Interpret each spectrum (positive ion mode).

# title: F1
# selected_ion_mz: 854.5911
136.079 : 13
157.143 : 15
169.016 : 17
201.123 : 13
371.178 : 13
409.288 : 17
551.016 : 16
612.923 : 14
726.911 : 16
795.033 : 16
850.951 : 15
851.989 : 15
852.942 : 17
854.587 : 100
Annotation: Best ion formula, uncertain: C45H86NNaO10P+. This ion alone may not settle the call. RT = 403 s

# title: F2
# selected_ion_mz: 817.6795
104.104 : 14
125.005 : 10
171.025 : 12
184.074 : 100 = C5H15NO4P+
185.078 : 16
197.081 : 12 = C10H13O4+
339.170 : 13
458.258 : 10
469.161 : 10
633.005 : 10
645.520 : 12 = C37H74O6P+
671.024 : 16
675.616 : 11
815.484 : 12
Annotation: Probably PC O-38:2, C46H90NO7P, as [M+NH4]+. Confidence 0.74. RT = 433 s

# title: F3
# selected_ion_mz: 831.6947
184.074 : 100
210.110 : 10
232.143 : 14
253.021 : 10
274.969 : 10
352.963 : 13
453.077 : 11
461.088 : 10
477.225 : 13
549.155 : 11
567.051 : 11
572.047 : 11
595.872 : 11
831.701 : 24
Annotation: Tentatively the lipid SM 42:0;O4 (C47H97N2O8P, [M+H-H2O]+). RT = 434 s

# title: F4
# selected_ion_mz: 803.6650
184.074 : 100 = C5H15NO4P+
198.863 : 10
228.980 : 11
236.971 : 10
265.211 : 14 = C12H29N2O4+
274.992 : 9
328.730 : 9
454.182 : 12
550.479 : 10 = C34H64NO4+
558.568 : 9
604.574 : 9 = C36H79NO3P+
660.612 : 9
774.457 : 11
801.288 : 10
Annotation: Best ion formula, uncertain: C45H92N2O7P+. RT = 438 s

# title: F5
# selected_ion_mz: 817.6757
88.921 : 13
115.960 : 12
120.081 : 12 = C8H10N+
184.073 : 100 = C5H15NO4P+
185.070 : 13
303.199 : 13
327.035 : 11
621.594 : 13
654.414 : 11
676.597 : 12 = C39H83NO5P+
676.664 : 11 = C44H86NO3+
736.713 : 13
737.971 : 13
817.666 : 22
Annotation: Best ion formula, uncertain: C46H94N2O7P+. A better scan would help confirm this. Confidence 0.72. RT = 460 s

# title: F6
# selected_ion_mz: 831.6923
104.110 : 7
115.078 : 6
125.000 : 7 = C2H6O4P+
158.129 : 9
184.074 : 100
185.072 : 7
264.269 : 6 = C18H34N+
265.266 : 6 = C17H33N2+
299.114 : 6
324.949 : 7
345.148 : 6
648.619 : 9
689.638 : 9
831.693 : 12 = precursor
Annotation: Best ion formula, uncertain: C47H96N2O7P+. Confidence 0.74. RT = 474 s

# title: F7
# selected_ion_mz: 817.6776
86.096 : 12 = C5H12N+
120.083 : 6
124.999 : 7
136.079 : 6
184.075 : 100
185.079 : 12
196.869 : 6
283.834 : 5
312.778 : 6
316.198 : 7
463.939 : 6
675.631 : 6
716.709 : 5
814.027 : 7
Annotation: Best ion formula, uncertain: C46H94N2O7P+. Confidence 0.74. RT = 488 s

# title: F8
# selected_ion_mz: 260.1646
49.964 : 10
104.051 : 8
117.059 : 9
118.072 : 9
146.061 : 29 = C9H8NO+
147.067 : 30
148.072 : 15
170.059 : 9
175.063 : 100
176.074 : 9
184.098 : 12
188.072 : 31 = C11H10NO2+ loss of C5H12
189.068 : 8
260.164 : 77 = precursor
Annotation: Ion C16H22NO2+, likely [M+H]+ of C16H21NO2; structure open. A better scan would help confirm this. Confidence 0.91. RT = 491 s.
Candidates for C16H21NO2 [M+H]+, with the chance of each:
2-heptyl-3-hydroxy-4(1H)-Quinolone, CCCCCCCc1nc2ccccc2c(O)c1O (0.13)
not listed (0.87)

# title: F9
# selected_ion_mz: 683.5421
57.061 : 7
103.865 : 10
115.085 : 5
158.122 : 5
219.117 : 7
244.858 : 6
315.270 : 5 = C22H35O+
319.054 : 6
350.243 : 5
353.267 : 100
354.268 : 36
355.270 : 12
386.292 : 5
622.027 : 6
Annotation: Ion formula C38H76NaO8+; adduct and structure open. A better scan would help confirm this. Confidence 0.91. RT = 504 s

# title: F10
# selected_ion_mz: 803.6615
123.939 : 11
133.920 : 10
140.905 : 13
142.951 : 14
184.074 : 100 = C5H15NO4P+
241.248 : 9
253.272 : 10
300.010 : 13
339.171 : 9
353.268 : 24 = C21H37O4+
354.264 : 9 = C20H36NO4+
454.844 : 11
662.611 : 15 = C42H80NO4+
803.663 : 13 = precursor
Annotation: Tentatively the lipid SM 40:1;O3 (C45H91N2O7P, [M+H]+). A better scan would help confirm this. Confidence 0.69. RT = 504 s

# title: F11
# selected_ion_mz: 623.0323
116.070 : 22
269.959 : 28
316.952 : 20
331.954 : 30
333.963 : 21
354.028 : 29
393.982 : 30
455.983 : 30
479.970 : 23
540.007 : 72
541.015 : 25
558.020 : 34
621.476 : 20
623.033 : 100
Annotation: Fragments with one fitting formula: 116.070 C5H10NO2+. RT = 508 s

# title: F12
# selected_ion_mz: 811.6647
80.947 : 9
146.912 : 9
172.043 : 8
184.041 : 8
184.075 : 100
185.079 : 16
243.106 : 9
301.206 : 8
316.202 : 10 = C16H31NO3P+
504.337 : 8
712.603 : 8 = C42H83NO5P+ loss of C5H9NO
715.672 : 8
716.663 : 8
726.558 : 9
Annotation: Probably SM 42:2;O3, C47H93N2O7P, as [M+H-H2O]+. Confidence 0.74. RT = 527 s

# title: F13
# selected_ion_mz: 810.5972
82.111 : 9
96.120 : 8
109.104 : 10
124.996 : 14
146.984 : 9 = C4H4O4P+
184.073 : 100 = C5H15NO4P+
208.000 : 11 = C5H7NO6P+
216.044 : 9
342.782 : 11
387.116 : 9
587.541 : 10 = C39H71O3+
712.613 : 10
808.587 : 9
810.608 : 9 = precursor
Annotation: Probably PC 38:4, C46H84NO8P, as [M+H]+. Confidence 0.81. RT = 540 s

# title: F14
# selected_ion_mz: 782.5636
68.992 : 12
125.001 : 12 = C2H6O4P+
133.906 : 14
146.983 : 11 = C4H4O4P+
157.126 : 12
184.072 : 100 = C5H15NO4P+
185.099 : 11
195.013 : 12
196.842 : 13
263.247 : 13
401.261 : 11
407.228 : 11
567.961 : 13
666.111 : 13
Annotation: Tentatively the lipid PC 36:4 (C44H80NO8P, [M+H]+). A better scan would help confirm this. Confidence 0.64. RT = 562 s

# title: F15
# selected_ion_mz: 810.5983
184.073 : 100 = C5H15NO4P+
185.073 : 13
207.999 : 17
234.176 : 15
303.137 : 10
321.276 : 13 = C21H37O2+
323.178 : 12
340.775 : 12
528.118 : 10
574.817 : 13
643.517 : 12
753.621 : 11
810.592 : 14 = precursor
810.609 : 12 = precursor
Annotation: Probably PC 38:4, C46H84NO8P, as [M+H]+. Confidence 0.74. RT = 564 s

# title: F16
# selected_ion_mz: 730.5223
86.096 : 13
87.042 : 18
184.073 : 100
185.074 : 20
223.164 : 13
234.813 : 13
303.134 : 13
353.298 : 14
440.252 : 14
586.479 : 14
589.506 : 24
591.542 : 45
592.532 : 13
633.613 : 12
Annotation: Neutral losses: C2H8NO4P to 589.506. Fragments with one fitting formula: 86.096 C5H12N+. RT = 574 s

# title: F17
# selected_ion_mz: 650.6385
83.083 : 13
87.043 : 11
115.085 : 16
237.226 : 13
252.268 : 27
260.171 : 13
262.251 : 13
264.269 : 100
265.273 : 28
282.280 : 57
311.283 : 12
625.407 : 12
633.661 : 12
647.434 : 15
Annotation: Fragments with one fitting formula: 115.085 C5H11N2O+, 87.043 C4H7O2+. RT = 588 s

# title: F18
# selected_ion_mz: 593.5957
96.081 : 13 = C6H10N+
121.102 : 12 = C9H13+
128.918 : 12
264.268 : 30 = C18H34N+
265.272 : 14
277.189 : 13
282.283 : 24
292.294 : 16
310.311 : 100 = C20H40NO+
311.309 : 25
312.318 : 11
327.337 : 12 = C20H43N2O+
328.337 : 14
337.266 : 11
Annotation: Best ion formula, uncertain: C38H77N2O2+. Confidence 0.56. RT = 593 s.
Candidates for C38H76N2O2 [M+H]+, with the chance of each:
CCCCCCCCCCCCCCCCCC(=O)NCCNC(=O)CCCCCCCCCCCCCCCCC (0.45)
not listed (0.55)

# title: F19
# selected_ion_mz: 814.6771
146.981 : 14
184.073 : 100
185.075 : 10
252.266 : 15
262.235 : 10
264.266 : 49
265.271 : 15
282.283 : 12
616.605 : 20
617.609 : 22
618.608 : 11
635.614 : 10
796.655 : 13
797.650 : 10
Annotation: Neutral losses: NH3 to 797.650. RT = 601 s

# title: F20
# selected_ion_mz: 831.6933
81.074 : 9
119.085 : 10 = C9H11+
184.074 : 100 = C5H15NO4P+
185.076 : 20
192.964 : 9
247.127 : 9
319.298 : 9
339.283 : 10
546.428 : 9 = C30H61NO5P+
565.433 : 9 = C29H62N2O6P+
649.637 : 11
689.649 : 9
691.711 : 9
831.686 : 11 = precursor
Annotation: Best ion formula, uncertain: C47H96N2O7P+. Confidence 0.74. RT = 602 s

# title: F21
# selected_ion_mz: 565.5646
264.268 : 42 = C18H34N+
265.272 : 13
281.293 : 15 = C18H37N2+
282.279 : 86 = C18H36NO+
283.280 : 15
299.304 : 16 = C18H39N2O+
300.312 : 11
309.327 : 10 = C20H41N2+
310.311 : 100 = C20H40NO+
311.311 : 23
312.324 : 9 = C20H42NO+
327.337 : 10 = C20H43N2O+
328.339 : 12
434.991 : 8
Annotation: [M+H]+ of C36H72N2O2; a weak lead is N-[2-(hexadecanoylamino)ethyl]octadecanamide, CCCCCCCCCCCCCCCCCC(=O)NCCNC(=O)CCCCCCCCCCCCCCC or something close to it. A better scan would help confirm this. Confidence 0.69. RT = 609 s.
Candidates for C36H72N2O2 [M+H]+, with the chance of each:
N-[2-(hexadecanoylamino)ethyl]octadecanamide, CCCCCCCCCCCCCCCCCC(=O)NCCNC(=O)CCCCCCCCCCCCCCC (0.69)
not listed (0.31)

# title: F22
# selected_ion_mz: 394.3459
78.056 : 8
107.064 : 9
133.065 : 7
134.096 : 70 = C9H12N+
163.157 : 8
185.021 : 6
210.121 : 7
215.209 : 7
282.222 : 8 = C20H28N+
289.288 : 6 = C21H37+
322.258 : 17
324.263 : 11
352.346 : 8
394.348 : 100 = precursor
Annotation: Ion C28H44N+, likely [M+H]+ of C28H43N; structure open. A better scan would help confirm this. Confidence 0.88. RT = 632 s.
Candidates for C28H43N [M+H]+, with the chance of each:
DODPA, CC(C)(C)CC(C)(C)c1ccc(Nc2ccc(C(C)(C)CC(C)(C)C)cc2)cc1 (0.30)
CCC(C)CC(C)(C)c1ccc(Nc2ccc(C(C)(C)CC(C)(C)C)cc2)cc1 (0.05)
not listed (0.65)

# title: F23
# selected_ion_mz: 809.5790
87.044 : 64 = C4H7O2+
115.076 : 18 = C6H11O2+
145.089 : 13
200.122 : 100
203.126 : 41 = C10H19O4+
229.145 : 31
233.173 : 14 = C12H25O4+
258.164 : 34
261.167 : 19
287.187 : 19
319.207 : 23 = C23H27O+
510.368 : 14
643.525 : 23
805.544 : 15
Annotation: Best ion formula, uncertain: C45H82N2O8P+. Confidence 0.57. RT = 640 s

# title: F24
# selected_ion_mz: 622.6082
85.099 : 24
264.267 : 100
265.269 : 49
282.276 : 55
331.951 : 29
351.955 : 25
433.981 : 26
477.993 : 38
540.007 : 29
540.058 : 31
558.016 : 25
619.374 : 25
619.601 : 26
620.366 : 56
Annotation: Best ion formula, uncertain: C40H80NO3+. A better scan would help confirm this. RT = 641 s

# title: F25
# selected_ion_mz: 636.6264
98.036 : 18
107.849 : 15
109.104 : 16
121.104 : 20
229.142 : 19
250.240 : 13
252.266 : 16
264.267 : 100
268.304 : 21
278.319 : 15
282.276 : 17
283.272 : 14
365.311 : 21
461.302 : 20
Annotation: Probably Cer 41:1;O2, C41H81NO3, as [M+H]+. Much of the strong signal is not assigned to this ion. RT = 642 s

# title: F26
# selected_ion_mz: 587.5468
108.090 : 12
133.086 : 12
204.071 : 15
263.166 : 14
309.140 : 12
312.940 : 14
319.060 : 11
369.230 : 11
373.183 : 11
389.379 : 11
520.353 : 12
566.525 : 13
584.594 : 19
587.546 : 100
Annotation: Best ion formula, uncertain: C36H72N2NaO2+. This ion alone may not settle the call. RT = 645 s

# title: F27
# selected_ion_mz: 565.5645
95.083 : 6
264.268 : 20 = C18H34N+
264.312 : 7
265.276 : 10
281.294 : 15 = C18H37N2+
282.280 : 98 = C18H36NO+
283.284 : 9
299.307 : 30 = C18H39N2O+
309.326 : 22 = C20H41N2+
310.310 : 100 = C20H40NO+
311.315 : 23
327.335 : 30 = C20H43N2O+
328.338 : 8
329.345 : 10
Annotation: [M+H]+ of C36H72N2O2; a weak lead is N-[2-(hexadecanoylamino)ethyl]octadecanamide, CCCCCCCCCCCCCCCCCC(=O)NCCNC(=O)CCCCCCCCCCCCCCC or something close to it. Confidence 0.70. RT = 650 s.
Candidates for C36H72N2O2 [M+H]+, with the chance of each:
N-[2-(hexadecanoylamino)ethyl]octadecanamide, CCCCCCCCCCCCCCCCCC(=O)NCCNC(=O)CCCCCCCCCCCCCCC (0.70)
not listed (0.30)

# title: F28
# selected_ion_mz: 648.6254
82.063 : 10
237.219 : 11 = C16H29O+
252.264 : 21
262.259 : 36
264.119 : 11
264.269 : 100 = C18H34N+
265.273 : 37
282.278 : 55 = C18H36NO+
284.287 : 16
349.346 : 11 = C24H45O+
387.333 : 13
413.938 : 10
631.623 : 16
646.590 : 10
Annotation: Probably Cer 42:2;O2, C42H81NO3, as [M+H]+. Confidence 0.74. RT = 657 s

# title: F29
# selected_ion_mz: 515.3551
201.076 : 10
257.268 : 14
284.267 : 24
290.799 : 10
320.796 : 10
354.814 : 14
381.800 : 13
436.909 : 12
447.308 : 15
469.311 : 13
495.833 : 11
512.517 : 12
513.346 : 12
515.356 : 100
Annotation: Neutral losses: C2H6O to 469.311. RT = 661 s

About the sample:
Acquired on: maXis
Run type: blank
Dataset: CF Strains ASM Media
